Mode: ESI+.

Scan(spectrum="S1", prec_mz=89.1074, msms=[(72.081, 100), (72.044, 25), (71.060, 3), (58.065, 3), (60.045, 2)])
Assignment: Tentatively Putrescine, NCCCCN (C4H12N2, [M+H]+). Likely class: Organonitrogen compounds. Estimated probability 0.59. It comes off at 7.0 min.
Chance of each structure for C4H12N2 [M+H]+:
Putrescine, NCCCCN: 59%
other: 41%
Fragment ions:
72.081 C4H10N+ (NH3 lost)

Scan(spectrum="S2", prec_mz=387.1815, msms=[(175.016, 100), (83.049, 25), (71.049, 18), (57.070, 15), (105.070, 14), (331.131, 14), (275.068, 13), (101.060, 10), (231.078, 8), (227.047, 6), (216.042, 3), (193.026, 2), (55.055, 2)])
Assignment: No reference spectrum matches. Formula: undetermined. By mass alone: 105.070 C8H9+, 101.060 C5H9O2+, 83.049 C5H7O+, 71.049 C4H7O+, 57.070 C4H9+. It comes off at 2.8 min.

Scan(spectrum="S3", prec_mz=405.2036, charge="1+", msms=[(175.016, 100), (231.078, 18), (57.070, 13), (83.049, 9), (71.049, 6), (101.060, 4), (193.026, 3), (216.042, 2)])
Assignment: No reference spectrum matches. Tentative formulas, best first: C19H34O7P+ (100% of fragment height); C24H30NaO4+ (100% of fragment height). By mass alone: 83.049 C5H7O+, 71.049 C4H7O+, 57.070 C4H9+. It comes off at 3.3 min.

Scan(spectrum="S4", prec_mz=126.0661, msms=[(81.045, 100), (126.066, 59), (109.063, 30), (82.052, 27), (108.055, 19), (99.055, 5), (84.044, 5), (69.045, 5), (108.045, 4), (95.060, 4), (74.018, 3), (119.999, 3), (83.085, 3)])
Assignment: Tentatively (NE)-N-[2-(1H-imidazol-5-yl)ethylidene]hydroxylamine, ON=CCc1cnc[nH]1 (C5H7N3O, [M+H]+). Estimated probability 0.56. It comes off at 3.7 min.
Chance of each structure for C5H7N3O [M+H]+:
(NE)-N-[2-(1H-imidazol-5-yl)ethylidene]hydroxylamine, ON=CCc1cnc[nH]1: 56%
other: 44%
Fragment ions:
126.066 C5H8N3O+ precursor
109.063 C5H7N3+•
108.055 C5H6N3+ (H2O lost)
99.055 C4H7N2O+ (HCN lost)
84.044 C4H6NO+ (CH2N2 lost)
81.045 C4H5N2+ (CH3NO lost)
69.045 C3H5N2+ (C2H3NO lost)

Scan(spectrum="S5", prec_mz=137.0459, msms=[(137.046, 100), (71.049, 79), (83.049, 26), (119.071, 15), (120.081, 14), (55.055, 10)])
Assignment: Ion formula probably C5H5N4O+. The call may need more than this one scan. It comes off at 6.0 min.

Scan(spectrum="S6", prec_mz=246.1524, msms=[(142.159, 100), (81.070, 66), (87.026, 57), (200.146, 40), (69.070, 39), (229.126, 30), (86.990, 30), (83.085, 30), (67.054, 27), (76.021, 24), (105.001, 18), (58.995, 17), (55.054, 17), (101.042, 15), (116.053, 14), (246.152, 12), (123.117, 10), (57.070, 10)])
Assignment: Tentatively 2-octyl-1,3-thiazolidine-4-carboxylic acid, CCCCCCCCC1NC(C(=O)O)CS1 (C12H23NO2S, [M+H]+). Likely class: Carboxylic acids and derivatives. Estimated probability 0.70. It comes off at 3.3 min.
Chance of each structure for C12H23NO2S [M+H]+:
2-octyl-1,3-thiazolidine-4-carboxylic acid, CCCCCCCCC1NC(C(=O)O)CS1: 70%
other: 30%
Fragment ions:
246.152 C12H24NO2S+ precursor
229.126 C12H21O2S+ (NH3 lost)
200.146 C11H22NS+ (CH2O2 lost)
142.159 C9H20N+
123.117 C9H15+
116.053 C5H10NS+
105.001 C3H5O2S+
101.042 C5H9S+
87.026 C4H7S+
86.990 C3H3OS+
83.085 C6H11+
81.070 C6H9+
76.021 C2H6NS+
69.070 C5H9+
67.054 C5H7+
58.995 C2H3S+
57.070 C4H9+
55.054 C4H7+

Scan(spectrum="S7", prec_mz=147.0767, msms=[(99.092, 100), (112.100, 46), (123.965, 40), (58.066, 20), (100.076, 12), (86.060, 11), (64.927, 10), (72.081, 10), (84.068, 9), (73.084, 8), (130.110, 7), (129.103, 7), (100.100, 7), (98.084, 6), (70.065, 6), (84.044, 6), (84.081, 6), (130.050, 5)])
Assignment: Ion C5H11N2O3+, likely [M+H]+ of C5H10N2O3; structure open. It comes off at 2.7 min.

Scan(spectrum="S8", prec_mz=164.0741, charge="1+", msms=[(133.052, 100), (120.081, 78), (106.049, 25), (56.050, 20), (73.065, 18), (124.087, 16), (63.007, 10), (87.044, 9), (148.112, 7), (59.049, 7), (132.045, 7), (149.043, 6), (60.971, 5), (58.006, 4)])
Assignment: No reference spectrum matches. Formula: undetermined. By mass alone: 87.044 C4H7O2+, 73.065 C4H9O+, 59.049 C3H7O+, 56.050 C3H6N+. It comes off at 3.1 min.

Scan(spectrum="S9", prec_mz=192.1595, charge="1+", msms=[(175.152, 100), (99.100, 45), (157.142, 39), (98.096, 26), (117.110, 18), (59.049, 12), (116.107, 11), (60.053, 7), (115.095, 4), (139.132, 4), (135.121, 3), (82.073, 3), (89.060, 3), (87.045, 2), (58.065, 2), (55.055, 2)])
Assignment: Ion formula C9H22NO3+; adduct and structure open. Much of the strong signal is not assigned to this ion. It comes off at 3.8 min.

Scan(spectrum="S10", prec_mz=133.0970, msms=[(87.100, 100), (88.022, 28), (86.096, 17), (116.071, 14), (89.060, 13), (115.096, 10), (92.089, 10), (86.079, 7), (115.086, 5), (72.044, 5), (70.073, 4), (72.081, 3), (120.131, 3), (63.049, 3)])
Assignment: Ion C5H13N2O2+, likely [M+H]+ of C5H12N2O2; structure open. Much of the strong signal is not assigned to this ion. It comes off at 5.4 min.

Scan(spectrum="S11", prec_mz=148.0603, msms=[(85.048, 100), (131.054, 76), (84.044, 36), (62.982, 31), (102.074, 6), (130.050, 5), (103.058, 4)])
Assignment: [M+H]+ of C5H9NO4, probably glutamic acid, NC(CCC(=O)O)C(=O)O. Much of the strong signal is not assigned to this ion. It comes off at 8.9 min.

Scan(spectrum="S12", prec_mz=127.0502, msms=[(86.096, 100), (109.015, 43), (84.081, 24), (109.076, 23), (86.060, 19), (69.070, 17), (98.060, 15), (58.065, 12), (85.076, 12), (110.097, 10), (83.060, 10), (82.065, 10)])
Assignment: Ion formula probably C5H7N2O2+. The call may need more than this one scan. It comes off at 7.9 min.

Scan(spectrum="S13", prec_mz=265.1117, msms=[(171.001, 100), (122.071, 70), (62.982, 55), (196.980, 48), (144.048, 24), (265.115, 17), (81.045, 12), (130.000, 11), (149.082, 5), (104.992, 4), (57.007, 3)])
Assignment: Ion formula probably C12H17N4OS+. A better scan would help confirm this. Much of the strong signal is not assigned to this ion. It comes off at 8.7 min.

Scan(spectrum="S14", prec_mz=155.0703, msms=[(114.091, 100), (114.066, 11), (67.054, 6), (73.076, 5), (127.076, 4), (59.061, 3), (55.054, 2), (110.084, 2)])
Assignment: Ion formula probably C8H11O3+. The call may need more than this one scan. Much of the strong signal is not assigned to this ion. It comes off at 4.3 min.

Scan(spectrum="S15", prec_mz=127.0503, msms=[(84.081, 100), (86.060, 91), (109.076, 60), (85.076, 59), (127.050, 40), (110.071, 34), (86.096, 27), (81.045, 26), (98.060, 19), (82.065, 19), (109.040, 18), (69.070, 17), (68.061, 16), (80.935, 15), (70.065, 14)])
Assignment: Ion formula probably C5H7N2O2+. The call may need more than this one scan. It comes off at 4.5 min.

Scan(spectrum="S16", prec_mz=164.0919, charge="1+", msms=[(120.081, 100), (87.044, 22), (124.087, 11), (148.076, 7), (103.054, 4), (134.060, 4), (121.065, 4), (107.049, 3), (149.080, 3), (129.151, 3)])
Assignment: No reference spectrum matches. Formula: undetermined. By mass alone: 87.044 C4H7O2+. It comes off at 6.2 min.

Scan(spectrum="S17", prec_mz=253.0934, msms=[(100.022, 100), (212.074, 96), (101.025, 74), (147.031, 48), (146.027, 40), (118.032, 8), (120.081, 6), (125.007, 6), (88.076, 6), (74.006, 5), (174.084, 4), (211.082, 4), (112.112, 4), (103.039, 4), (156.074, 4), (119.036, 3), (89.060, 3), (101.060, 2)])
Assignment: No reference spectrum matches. Formula: undetermined. By mass alone: 120.081 C8H10N+, 88.076 C4H10NO+. It comes off at 6.6 min.

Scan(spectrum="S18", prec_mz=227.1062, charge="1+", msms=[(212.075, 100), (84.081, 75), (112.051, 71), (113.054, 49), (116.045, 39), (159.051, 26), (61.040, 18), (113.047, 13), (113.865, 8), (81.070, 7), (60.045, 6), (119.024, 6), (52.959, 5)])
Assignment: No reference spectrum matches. Formula: undetermined. By mass alone: 84.081 C5H10N+, 81.070 C6H9+, 60.045 C2H6NO+. Possible markers: 84.081 (lysine or pipecolate immonium). It comes off at 6.1 min.

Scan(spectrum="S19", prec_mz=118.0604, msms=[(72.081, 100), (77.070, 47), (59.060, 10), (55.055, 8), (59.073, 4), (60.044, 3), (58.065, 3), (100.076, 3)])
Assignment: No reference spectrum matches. Formula: undetermined. It comes off at 5.4 min.

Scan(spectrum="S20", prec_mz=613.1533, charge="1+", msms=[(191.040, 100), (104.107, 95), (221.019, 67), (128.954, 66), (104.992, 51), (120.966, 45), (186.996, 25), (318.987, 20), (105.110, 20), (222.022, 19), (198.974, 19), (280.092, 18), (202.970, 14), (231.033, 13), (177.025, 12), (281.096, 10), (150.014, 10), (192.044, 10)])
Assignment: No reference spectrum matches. Formula: undetermined. By mass alone: 104.107 C5H14NO+. Possible markers: 104.107 (choline). It comes off at 9.1 min.

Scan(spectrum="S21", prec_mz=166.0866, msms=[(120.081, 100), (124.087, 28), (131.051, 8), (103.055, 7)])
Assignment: Likely Phenylalanine, NC(Cc1ccccc1)C(=O)O or a close isomer (C9H11NO2, [M+H]+). Likely class: Carboxylic acids and derivatives. Estimated probability 0.73. It comes off at 2.6 min.
Chance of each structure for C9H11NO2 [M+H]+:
Phenylalanine, NC(Cc1ccccc1)C(=O)O: 47%
other: 53%
Fragment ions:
120.081 C8H10N+ (CH2O2 lost)
103.055 C8H7+ (CH5NO2 lost)

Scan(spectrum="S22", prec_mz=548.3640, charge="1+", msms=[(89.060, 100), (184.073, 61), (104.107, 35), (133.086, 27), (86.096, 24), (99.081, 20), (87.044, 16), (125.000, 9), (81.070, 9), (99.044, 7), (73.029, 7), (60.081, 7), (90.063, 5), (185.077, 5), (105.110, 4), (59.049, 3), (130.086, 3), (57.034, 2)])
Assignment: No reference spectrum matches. Formula: undetermined. By mass alone: 133.086 C6H13O3+, 104.107 C5H14NO+, 99.081 C6H11O+, 99.044 C5H7O2+, 89.060 C4H9O2+, 87.044 C4H7O2+, 86.096 C5H12N+, 81.070 C6H9+, 73.029 C3H5O2+, 60.081 C3H10N+. Possible markers: 133.086 (polyethylene glycol unit), 104.107 (choline), 89.060 (polyethylene glycol unit). It comes off at 3.4 min.

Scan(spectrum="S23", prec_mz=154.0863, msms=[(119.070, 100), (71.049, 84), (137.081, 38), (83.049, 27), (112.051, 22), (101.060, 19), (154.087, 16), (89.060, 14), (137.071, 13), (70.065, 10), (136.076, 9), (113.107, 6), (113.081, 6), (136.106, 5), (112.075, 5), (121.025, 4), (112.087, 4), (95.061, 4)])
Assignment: Ion formula C8H12NO2+; adduct and structure open. It comes off at 5.5 min.

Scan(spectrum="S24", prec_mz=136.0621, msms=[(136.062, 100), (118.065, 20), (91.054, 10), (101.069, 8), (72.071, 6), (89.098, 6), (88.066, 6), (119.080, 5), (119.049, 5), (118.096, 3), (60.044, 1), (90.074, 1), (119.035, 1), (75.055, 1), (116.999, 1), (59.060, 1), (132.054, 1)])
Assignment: Ion formula probably C5H6N5+. The call may need more than this one scan. It comes off at 3.6 min.

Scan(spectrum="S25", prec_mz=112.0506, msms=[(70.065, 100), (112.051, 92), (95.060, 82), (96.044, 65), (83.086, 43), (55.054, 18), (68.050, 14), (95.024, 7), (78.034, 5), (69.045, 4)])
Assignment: Ion C4H6N3O+, likely [M+H]+ of C4H5N3O; structure open. It comes off at 7.9 min.

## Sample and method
Organism or sample type: Mus musculus
Acquired on: Q Exactive
Material: bone marrow-derived macrophages
Method: Q Exactive; 13C6-glucose labelling
Dataset: Hexokinase BMDM Metabolomics fully labeled carbon glucose
Tags: Hexokinase
